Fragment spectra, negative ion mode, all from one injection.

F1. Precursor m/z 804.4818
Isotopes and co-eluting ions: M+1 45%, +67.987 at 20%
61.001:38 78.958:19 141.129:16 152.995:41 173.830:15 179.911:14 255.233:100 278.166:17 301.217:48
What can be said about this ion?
Ion formula probably C42H72NNaO10P-. Another ion of the same compound would help confirm this. RT 9.4 min.

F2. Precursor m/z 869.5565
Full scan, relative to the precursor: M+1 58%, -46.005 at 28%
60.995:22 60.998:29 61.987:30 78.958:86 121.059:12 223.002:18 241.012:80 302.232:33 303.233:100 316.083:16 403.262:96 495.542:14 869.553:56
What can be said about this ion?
Ion formula C47H82O12P-; adduct and structure open. Likely class: Glycerophospholipids. A better scan would help confirm this. RT 9.6 min.
Assigned peaks: 223.002 C6H8O7P- | 241.012 C6H10O8P- | 303.233 C20H31O2- | 403.262 C21H40O5P- | 869.553 C47H82O12P- precursor

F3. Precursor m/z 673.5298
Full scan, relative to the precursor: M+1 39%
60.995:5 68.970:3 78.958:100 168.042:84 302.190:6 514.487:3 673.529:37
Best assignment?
Ion formula probably C37H74N2O6P-. RT 9.3 min.

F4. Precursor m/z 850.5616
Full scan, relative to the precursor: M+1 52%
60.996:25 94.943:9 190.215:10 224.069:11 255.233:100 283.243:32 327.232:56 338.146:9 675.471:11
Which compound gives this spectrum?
Ion formula probably C47H81NO10P-. RT 9.4 min.
Assigned peaks: 255.233 C16H31O2- | 283.243 C21H31- | 327.232 C15H36O5P-

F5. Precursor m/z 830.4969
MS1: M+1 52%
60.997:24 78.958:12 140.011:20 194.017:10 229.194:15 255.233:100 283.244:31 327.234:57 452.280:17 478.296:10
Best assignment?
Likely the lipid PE 38:6 (C43H74NO8P, [M-H+HCOONa]-). Another ion of the same compound would help confirm this. RT 9.6 min.
Assigned peaks: 255.233 C16H31O2- | 283.244 C21H31- | 327.234 C22H31O2-

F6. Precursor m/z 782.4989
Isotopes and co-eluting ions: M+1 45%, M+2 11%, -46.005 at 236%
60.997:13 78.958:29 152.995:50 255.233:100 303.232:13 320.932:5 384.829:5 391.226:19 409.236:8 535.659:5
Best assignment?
Ion formula probably C42H73NO10P-. Likely class: Glycerophospholipids. Another ion of the same compound would help confirm this. RT 9.4 min.
Assigned peaks: 255.233 C16H31O2- | 391.226 C19H36O6P- | 409.236 C19H38O7P-

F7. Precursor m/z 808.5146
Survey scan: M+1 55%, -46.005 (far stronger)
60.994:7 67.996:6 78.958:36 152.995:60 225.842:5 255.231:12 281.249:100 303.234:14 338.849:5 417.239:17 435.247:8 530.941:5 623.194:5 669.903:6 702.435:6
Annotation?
Ion formula C44H75NO10P-; adduct and structure open. Another ion of the same compound would help confirm this. RT 9.3 min.

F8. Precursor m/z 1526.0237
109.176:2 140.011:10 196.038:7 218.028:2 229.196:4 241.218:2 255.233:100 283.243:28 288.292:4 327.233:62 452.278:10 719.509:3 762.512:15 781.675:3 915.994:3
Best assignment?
Lipid PE 38:6 (C43H74NO8P, [2M-H]-); chains and positions are not fixed. Another ion of the same compound would help confirm this. RT 9.6 min.
Assigned peaks: 140.011 C6H4O4-• | 196.038 C5H11NO5P- | 229.196 C17H25- | 255.233 C16H31O2- | 283.243 C21H31- | 288.292 C17H38NO2-

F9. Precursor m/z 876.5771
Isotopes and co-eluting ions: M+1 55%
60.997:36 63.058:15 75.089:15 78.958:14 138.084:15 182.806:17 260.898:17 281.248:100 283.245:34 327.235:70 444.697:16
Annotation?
Ion formula C49H83NO10P-; adduct and structure open. A better scan would help confirm this. RT 9.5 min.

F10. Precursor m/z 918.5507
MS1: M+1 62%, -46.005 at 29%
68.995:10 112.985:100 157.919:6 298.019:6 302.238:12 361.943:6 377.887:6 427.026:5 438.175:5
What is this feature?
Ion formula probably C48H82NNaO12P-. Another ion of the same compound would help confirm this. RT 9.4 min.

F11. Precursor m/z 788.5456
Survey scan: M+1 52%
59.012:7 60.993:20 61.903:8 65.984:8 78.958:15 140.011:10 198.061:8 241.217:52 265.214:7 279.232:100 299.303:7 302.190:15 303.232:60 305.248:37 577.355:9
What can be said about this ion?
Ion formula probably C42H79NO10P-. Another ion of the same compound would help confirm this. RT 9.5 min.

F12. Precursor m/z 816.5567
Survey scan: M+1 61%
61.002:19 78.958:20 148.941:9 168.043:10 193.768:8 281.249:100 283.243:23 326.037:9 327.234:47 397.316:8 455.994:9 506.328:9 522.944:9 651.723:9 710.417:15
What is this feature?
C47H79NO8P-; most likely C47H80NO8P as [M-H]-. No structure assigned. Likely class: Glycerophospholipids. RT 9.6 min.
Assigned peaks: 168.043 C8H8O4-• | 281.249 C18H33O2- | 327.234 C22H31O2-
Possible structures for C47H80NO8P [M-H]- (probability): CCC=CCC=CCC=CCC=CCC=CCC=CCCC(=O)OC(COC(=O)CCCCCCCC=CCCCCCCCC)COP(=O)(O)OCCN(C)C, p=17% | CCC=CCC=CCC=CCC=CCC=CCC=CCCC(=O)OCC(COP(=O)(O)OCCN(C)C)OC(=O)CCCCCCCC=CCCCCCCCC, p=13% | none of these, p=70%

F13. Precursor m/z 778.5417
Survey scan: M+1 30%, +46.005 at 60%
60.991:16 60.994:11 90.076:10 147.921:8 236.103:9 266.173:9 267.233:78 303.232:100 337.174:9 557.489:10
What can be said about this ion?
Ion formula probably C44H77NO8P-. Another ion of the same compound would help confirm this. RT 9.4 min.

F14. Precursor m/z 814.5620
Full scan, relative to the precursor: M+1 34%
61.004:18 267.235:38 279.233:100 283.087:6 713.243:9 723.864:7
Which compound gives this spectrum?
C44H81NO10P-; most likely C43H80NO8P as [M+HCOO]-. No structure assigned. Likely class: Glycerophospholipids. A better scan would help confirm this. RT 9.5 min.
Assigned peaks: 267.235 C17H31O2- | 279.233 C18H31O2-

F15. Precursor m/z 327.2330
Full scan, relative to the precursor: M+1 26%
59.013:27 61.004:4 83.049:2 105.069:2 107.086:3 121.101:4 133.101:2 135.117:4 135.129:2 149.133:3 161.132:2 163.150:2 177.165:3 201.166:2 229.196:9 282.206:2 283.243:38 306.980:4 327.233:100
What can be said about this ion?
Ion formula C22H31O2-; adduct and structure open. May be an in-source fragment. RT 9.7 min.

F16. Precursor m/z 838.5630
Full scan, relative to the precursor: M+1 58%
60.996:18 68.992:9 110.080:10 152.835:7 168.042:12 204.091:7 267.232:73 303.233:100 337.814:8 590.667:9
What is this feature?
Ion formula C46H81NO10P-; adduct and structure open. A better scan would help confirm this. RT 9.3 min.

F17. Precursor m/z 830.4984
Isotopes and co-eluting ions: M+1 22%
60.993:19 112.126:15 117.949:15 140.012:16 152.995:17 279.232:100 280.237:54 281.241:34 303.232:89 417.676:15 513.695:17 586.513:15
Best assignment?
Likely the lipid PE 38:6 (C43H74NO8P, [M-H+HCOONa]-). Another ion of the same compound would help confirm this. RT 9.3 min.
Assigned peaks: 60.993 CHO3- | 279.232 C16H32NaO2- | 303.232 C18H32NaO2-

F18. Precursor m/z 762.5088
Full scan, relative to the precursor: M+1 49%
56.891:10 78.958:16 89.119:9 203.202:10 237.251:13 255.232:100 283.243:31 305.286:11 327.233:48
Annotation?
Ion formula C43H73NO8P-; adduct and structure open. A better scan would help confirm this. RT 9.7 min.

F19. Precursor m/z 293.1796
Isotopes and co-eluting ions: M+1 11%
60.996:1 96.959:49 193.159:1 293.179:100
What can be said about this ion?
Ion formula C14H29O4S-; adduct and structure open. A better scan would help confirm this. RT 9.6 min.

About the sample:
Source: Mus musculus
Acquired on: Thermo Q Exactive HF-X Orbitrap
Study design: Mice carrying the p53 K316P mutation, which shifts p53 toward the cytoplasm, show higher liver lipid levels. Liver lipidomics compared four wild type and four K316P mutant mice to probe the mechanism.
Strain: C57BL/6J
Method: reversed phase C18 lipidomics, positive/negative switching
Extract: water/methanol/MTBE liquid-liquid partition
Material: liver
Genotype: p53 K316P mutant
Data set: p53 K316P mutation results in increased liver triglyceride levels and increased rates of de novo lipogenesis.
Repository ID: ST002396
